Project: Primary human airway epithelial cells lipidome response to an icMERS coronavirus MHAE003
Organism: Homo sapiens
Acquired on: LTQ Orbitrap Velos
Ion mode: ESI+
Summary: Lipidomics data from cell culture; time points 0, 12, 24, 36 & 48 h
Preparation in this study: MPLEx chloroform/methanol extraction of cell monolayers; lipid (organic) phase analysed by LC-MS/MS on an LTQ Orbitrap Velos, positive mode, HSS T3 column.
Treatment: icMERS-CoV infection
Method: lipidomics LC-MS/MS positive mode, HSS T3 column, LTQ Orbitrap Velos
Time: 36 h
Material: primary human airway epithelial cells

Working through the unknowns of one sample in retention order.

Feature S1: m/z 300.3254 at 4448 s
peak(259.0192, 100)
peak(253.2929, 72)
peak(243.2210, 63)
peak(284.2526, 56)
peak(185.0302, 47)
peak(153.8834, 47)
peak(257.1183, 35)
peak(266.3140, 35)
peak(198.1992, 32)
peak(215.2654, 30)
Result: Ion formula probably C19H42NO+. Some main peaks are unassigned, so the spectrum may be mixed.

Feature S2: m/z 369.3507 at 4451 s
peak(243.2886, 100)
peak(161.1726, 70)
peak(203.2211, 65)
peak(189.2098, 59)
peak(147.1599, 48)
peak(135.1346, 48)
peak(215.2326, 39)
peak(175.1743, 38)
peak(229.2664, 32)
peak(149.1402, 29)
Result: The ion is C27H45+. This scan alone may not settle the call. Some main peaks are unassigned, so the spectrum may be mixed.

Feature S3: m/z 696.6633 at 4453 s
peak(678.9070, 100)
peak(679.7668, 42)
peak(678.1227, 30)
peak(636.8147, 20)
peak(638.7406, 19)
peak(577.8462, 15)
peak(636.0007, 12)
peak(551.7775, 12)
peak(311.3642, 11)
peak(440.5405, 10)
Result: Ion formula probably C47H86NO2+.

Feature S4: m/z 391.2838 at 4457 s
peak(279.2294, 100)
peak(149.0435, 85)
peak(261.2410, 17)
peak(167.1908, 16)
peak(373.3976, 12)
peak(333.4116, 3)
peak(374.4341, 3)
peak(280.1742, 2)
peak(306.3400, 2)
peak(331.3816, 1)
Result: Ion formula probably C24H39O4+. This scan alone may not settle the call.

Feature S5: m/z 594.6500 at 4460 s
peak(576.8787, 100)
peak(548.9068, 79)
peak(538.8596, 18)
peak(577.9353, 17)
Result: Ion formula probably C40H84NO+. This scan alone may not settle the call.

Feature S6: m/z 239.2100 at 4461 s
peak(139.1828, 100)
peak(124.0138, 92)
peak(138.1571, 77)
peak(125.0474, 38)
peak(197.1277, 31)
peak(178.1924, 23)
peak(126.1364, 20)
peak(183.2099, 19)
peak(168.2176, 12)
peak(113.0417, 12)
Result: The ion is C14H27N2O+. This scan alone may not settle the call. Some main peaks are unassigned, so the spectrum may be mixed.

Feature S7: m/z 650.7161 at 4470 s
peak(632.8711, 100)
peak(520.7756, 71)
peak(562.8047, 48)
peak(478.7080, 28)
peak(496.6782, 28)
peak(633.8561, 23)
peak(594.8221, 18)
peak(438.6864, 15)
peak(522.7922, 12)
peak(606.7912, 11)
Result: The ion is C44H92NO+. This scan alone may not settle the call.

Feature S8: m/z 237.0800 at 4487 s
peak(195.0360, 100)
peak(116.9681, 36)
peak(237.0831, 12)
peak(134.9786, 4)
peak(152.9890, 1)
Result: Likely calcium adduct ion: CaC8H21O3S+. (p = 0.93)

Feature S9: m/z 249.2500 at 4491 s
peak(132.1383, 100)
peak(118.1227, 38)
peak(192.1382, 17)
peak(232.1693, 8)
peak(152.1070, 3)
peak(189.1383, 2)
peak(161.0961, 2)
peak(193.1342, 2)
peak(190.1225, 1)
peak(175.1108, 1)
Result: No confident formula. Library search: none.

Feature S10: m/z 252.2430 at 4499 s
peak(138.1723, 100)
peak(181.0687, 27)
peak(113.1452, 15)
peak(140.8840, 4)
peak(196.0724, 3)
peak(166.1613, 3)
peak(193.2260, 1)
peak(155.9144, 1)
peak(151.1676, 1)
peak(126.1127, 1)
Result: The ion is C15H30N3+. This scan alone may not settle the call. Some main peaks are unassigned, so the spectrum may be mixed.

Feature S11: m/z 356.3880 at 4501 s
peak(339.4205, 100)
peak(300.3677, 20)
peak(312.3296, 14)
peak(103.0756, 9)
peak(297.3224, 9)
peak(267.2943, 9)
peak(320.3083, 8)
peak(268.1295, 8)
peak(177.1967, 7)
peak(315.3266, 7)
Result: Ion formula probably C23H50NO+. This scan alone may not settle the call. Some main peaks are unassigned, so the spectrum may be mixed.

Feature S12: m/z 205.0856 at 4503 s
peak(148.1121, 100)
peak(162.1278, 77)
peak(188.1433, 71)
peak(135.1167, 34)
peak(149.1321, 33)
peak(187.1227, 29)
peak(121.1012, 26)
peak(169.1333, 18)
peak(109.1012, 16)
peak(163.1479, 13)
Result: Ion formula probably C12H13O3+. This scan alone may not settle the call.

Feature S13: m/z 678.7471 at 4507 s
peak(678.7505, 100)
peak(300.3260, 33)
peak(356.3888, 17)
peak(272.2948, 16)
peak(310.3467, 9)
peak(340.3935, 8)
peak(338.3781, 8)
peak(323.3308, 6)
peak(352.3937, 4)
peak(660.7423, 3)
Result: Tentative formulas, best first: C46H96NO+ (92% of fragment height). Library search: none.

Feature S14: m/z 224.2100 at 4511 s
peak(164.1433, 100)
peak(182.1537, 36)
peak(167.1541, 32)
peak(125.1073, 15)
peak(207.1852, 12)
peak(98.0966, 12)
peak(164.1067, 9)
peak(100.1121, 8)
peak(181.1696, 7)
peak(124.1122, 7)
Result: Ion C13H26N3+, likely [M+H]+ of C13H25N3; structure open. (p = 0.87).
Candidates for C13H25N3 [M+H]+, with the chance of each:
- CC(C)C1N2CC3(C)CN1CC(C)(C2)C3N 11%
- something else 89%

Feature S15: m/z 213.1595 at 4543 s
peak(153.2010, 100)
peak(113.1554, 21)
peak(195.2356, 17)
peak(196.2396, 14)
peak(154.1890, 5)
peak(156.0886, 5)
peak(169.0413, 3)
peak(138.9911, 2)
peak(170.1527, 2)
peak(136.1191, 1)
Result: Ion formula probably C11H21N2O2+. Some main peaks are unassigned, so the spectrum may be mixed.

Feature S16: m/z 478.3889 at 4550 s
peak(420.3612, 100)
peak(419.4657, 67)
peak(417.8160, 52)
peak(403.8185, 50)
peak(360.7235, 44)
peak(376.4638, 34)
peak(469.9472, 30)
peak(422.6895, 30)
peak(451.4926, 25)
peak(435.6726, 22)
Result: Ion formula probably C29H52NO4+.

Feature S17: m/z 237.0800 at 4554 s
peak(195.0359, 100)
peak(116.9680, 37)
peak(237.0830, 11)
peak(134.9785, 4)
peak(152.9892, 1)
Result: Likely calcium adduct ion: CaC8H21O3S+. (p = 0.93)

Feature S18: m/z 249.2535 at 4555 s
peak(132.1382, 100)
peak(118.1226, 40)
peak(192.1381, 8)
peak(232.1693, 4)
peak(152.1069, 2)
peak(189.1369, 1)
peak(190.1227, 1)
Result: Fragments with one fitting formula: 132.1382 C7H18NO+, 118.1226 C6H16NO+. No confident formula. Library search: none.

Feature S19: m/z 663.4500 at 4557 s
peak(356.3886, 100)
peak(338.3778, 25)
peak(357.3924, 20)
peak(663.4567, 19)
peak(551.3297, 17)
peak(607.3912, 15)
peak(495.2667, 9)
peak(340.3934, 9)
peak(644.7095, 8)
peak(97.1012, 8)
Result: Neutral losses: C4H8 to 607.3912. Ion formula probably C42H64O4P+. The call may need more than this one scan.

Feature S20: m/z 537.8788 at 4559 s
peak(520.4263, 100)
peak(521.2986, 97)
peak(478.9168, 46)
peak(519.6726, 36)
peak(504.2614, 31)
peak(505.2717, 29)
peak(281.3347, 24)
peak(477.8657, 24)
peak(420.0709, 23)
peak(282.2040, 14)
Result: Likely inorganic or metal-containing ion. This scan alone may not settle the call. (p = 0.78)

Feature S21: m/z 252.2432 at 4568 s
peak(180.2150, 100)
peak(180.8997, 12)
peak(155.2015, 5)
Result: The ion is C15H30N3+. This scan alone may not settle the call. Some main peaks are unassigned, so the spectrum may be mixed.

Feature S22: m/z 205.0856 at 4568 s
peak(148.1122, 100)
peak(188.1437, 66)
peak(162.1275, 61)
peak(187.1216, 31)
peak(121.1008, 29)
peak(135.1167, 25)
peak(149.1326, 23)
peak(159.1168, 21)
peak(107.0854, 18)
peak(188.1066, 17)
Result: Ion formula probably C12H13O3+. This scan alone may not settle the call.

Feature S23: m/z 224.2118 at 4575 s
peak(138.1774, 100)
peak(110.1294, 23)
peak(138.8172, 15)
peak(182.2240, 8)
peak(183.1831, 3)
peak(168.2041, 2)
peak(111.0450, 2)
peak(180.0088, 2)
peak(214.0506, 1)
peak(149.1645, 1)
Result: The ion is C13H26N3+. This scan alone may not settle the call. Some main peaks are unassigned, so the spectrum may be mixed.

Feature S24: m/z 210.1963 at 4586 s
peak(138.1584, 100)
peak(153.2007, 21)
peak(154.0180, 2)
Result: The ion is C12H24N3+. This scan alone may not settle the call. Some main peaks are unassigned, so the spectrum may be mixed.

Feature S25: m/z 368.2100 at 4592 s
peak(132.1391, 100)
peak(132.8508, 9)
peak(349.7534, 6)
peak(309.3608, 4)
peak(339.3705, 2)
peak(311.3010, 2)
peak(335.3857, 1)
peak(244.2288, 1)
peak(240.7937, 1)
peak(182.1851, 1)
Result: Fragments with one fitting formula: 132.1391 C7H18NO+. Tentative formulas, best first: C16H34NO6S+ (42% of fragment height). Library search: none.

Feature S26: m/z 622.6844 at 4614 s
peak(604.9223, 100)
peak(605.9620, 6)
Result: Ion formula probably C42H88NO+. This scan alone may not settle the call.

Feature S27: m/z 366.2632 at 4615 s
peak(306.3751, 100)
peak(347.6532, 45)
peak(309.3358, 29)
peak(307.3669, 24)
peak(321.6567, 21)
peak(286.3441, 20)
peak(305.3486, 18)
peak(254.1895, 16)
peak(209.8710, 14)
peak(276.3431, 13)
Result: Ion formula probably C21H36NO4+. This scan alone may not settle the call. Some main peaks are unassigned, so the spectrum may be mixed.

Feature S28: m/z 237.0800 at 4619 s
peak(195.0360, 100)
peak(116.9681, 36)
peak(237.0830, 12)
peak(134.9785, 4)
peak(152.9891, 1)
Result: Likely calcium adduct ion: CaC8H21O3S+. (p = 0.93)

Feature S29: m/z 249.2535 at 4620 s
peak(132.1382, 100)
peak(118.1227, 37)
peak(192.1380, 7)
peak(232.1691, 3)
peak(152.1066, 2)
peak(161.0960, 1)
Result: Fragments with one fitting formula: 132.1382 C7H18NO+, 118.1227 C6H16NO+. No confident formula. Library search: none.

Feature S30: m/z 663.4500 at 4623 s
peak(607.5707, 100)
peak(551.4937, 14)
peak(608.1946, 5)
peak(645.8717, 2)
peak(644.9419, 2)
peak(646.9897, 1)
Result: The ion is C42H64O4P+. This scan alone may not settle the call. Some main peaks are unassigned, so the spectrum may be mixed.

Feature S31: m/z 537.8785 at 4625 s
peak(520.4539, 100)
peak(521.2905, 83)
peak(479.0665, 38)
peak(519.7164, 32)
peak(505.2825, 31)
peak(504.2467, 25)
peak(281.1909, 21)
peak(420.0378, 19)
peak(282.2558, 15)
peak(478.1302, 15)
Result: Likely inorganic or metal-containing ion. This scan alone may not settle the call. (p = 0.78)

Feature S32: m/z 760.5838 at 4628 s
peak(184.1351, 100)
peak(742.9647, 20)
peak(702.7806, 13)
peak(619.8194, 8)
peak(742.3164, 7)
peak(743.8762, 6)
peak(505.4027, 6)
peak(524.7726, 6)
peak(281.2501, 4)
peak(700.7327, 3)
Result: Ion formula probably C42H83NO8P+. This scan alone may not settle the call. Some main peaks are unassigned, so the spectrum may be mixed.

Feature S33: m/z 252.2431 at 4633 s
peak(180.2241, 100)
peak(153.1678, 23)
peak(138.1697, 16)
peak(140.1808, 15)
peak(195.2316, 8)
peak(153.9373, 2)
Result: The ion is C15H30N3+. This scan alone may not settle the call. Some main peaks are unassigned, so the spectrum may be mixed.

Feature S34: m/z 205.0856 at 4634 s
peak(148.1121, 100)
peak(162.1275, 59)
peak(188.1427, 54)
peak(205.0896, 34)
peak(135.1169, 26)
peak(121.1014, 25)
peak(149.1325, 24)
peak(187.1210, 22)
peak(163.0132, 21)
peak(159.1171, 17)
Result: Ion formula probably C12H13O3+. This scan alone may not settle the call.
